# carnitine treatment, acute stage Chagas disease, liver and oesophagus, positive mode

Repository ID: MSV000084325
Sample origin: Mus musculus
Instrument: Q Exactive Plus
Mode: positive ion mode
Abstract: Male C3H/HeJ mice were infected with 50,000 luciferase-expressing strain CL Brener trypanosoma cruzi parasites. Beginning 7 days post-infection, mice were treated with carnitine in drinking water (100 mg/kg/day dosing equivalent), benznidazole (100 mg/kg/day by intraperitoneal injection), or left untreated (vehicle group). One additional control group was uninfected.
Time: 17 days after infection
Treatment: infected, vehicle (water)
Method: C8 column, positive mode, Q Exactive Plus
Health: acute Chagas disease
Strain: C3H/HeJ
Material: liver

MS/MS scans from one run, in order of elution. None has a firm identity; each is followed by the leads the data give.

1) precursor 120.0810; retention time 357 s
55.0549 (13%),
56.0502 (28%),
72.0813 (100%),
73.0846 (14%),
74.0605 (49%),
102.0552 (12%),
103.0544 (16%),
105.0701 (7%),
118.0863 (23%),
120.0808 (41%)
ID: Losses from the precursor: NH3 to 103.0544. Peaks explained: 103.0544 C8H7+, 56.0502 C3H6N+, 55.0549 C4H7+. The ion is C8H10N+.

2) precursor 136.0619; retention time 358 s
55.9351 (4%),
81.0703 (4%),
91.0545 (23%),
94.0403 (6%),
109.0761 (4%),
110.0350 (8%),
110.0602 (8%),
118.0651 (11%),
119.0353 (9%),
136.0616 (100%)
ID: Losses from the precursor: NH3 to 119.0353. Peaks explained: 119.0353 C5H3N4+, 94.0403 C4H4N3+. Best ion formula, uncertain: C5H6N5+.

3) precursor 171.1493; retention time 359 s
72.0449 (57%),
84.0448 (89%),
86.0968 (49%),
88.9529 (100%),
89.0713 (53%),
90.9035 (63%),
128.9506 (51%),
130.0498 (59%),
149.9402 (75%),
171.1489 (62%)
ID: Best ion formula, uncertain: C9H19N2O+. This spectrum alone may not be enough to confirm it. Much of the strong signal is not assigned to this ion.

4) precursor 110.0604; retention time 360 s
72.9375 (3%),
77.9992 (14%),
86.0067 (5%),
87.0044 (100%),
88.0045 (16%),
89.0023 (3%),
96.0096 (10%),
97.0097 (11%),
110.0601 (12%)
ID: Best ion formula, uncertain: C6H8NO+. A better scan would help confirm this. Much of the strong signal is not assigned to this ion.

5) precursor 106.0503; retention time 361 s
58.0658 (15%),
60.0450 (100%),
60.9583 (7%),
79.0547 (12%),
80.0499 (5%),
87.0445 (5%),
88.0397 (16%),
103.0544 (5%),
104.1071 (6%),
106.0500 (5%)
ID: Losses from the precursor: H2O to 88.0397, CH2O2 to 60.0450. Main product ions: 88.0397 C3H6NO2+, 60.0450 C2H6NO+. Best ion formula, uncertain: C3H8NO3+.
Candidates for C3H7NO3 [M+H]+, with the chance of each: 0.40 SERINE, NC(CO)C(=O)O | 0.60 something else

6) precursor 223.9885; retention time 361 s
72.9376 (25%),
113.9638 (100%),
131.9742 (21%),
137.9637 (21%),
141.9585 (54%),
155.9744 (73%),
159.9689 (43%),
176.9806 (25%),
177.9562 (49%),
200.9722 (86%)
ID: Reads as inorganic or metal-containing ion.

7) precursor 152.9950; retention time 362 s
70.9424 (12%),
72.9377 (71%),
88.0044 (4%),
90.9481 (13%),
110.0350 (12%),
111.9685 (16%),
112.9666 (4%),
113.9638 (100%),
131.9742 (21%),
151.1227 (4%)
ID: Reads as inorganic or metal-containing ion.

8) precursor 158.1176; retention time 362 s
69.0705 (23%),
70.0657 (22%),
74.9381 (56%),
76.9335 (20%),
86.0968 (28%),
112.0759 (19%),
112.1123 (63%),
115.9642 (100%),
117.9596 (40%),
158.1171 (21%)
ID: Losses from the precursor: CH2O2 to 112.1123, C2H6O to 112.0759. Fragment formulas: 112.1123 C7H14N+, 86.0968 C5H12N+, 70.0657 C4H8N+, 69.0705 C5H9+. C8H16NO2+; most likely C8H15NO2 as [M+H]+. No structure assigned. Much of the strong signal is not assigned to this ion.

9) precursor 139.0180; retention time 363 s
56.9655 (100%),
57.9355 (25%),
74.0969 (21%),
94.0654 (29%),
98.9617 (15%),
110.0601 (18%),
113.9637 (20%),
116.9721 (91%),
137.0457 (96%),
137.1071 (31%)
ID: Reads as inorganic or metal-containing ion. A better scan would help confirm this.

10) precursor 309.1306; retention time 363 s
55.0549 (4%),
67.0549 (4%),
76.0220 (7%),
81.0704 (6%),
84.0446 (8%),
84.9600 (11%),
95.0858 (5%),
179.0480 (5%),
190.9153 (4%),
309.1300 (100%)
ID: Best ion formula, uncertain: C11H21N2O8+. This spectrum alone may not be enough to confirm it.
Candidates for C11H20N2O8 [M+H]+, with the chance of each: 0.14 NC(=O)CCC(NC1OC(CO)C(O)C(O)C1O)C(=O)O | 0.04 NC(=O)CCC(NC1(CO)OC(CO)C(O)C1O)C(=O)O | 0.82 something else

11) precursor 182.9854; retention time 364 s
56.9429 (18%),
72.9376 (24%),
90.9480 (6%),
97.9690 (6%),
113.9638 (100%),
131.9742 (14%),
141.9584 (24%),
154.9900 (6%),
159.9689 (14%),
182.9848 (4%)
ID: Reads as inorganic or metal-containing ion.

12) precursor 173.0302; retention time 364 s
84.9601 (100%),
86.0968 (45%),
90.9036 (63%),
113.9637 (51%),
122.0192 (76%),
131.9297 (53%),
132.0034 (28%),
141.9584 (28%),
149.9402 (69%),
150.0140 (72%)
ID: Reads as inorganic or metal-containing ion.

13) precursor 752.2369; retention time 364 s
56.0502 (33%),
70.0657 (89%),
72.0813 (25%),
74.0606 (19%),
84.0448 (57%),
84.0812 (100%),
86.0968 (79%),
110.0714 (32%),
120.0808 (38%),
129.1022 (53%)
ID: Small ions: 120.0808 C8H10N+, 86.0968 C5H12N+, 84.0812 C5H10N+, 84.0448 C4H6NO+, 74.0606 C3H8NO+, 72.0813 C4H10N+, 70.0657 C4H8N+, 56.0502 C3H6N+. Formula: undetermined. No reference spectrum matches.

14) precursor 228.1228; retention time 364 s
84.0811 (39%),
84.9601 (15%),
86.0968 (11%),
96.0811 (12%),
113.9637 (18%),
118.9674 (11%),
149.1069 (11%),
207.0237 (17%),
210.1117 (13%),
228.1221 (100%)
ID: Losses from the precursor: C5H8O4 to 96.0811. The ion is C11H18NO4+. A better scan would help confirm this.

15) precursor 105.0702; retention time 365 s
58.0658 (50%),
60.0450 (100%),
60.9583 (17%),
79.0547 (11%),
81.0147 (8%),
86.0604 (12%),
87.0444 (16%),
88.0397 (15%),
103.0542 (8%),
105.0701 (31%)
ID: Best ion formula, uncertain: C8H9+. May be an in-source fragment. Much of the strong signal is not assigned to this ion.
